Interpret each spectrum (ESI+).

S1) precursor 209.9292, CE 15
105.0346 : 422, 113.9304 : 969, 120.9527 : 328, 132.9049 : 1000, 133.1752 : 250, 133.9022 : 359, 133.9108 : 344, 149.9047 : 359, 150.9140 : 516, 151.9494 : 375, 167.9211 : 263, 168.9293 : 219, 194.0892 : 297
Likely inorganic or metal-containing ion. This scan alone may not settle the call. The spectrum may be mixed. Elutes at 0.3 min.

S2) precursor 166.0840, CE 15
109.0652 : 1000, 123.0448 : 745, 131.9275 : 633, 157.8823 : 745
Best ion formula, uncertain: C7H13NNaO2+. Another ion of the same compound would help confirm this. Much of the strong signal is not assigned to this ion. Elutes at 0.3 min.

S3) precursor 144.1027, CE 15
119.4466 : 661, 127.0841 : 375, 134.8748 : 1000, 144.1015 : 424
Best ion formula, uncertain: C7H14NO2+. This scan alone may not settle the call. Much of the strong signal is not assigned to this ion. Elutes at 0.1 min.

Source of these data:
Mass spectrometer: Waters SYNAPT G2-S
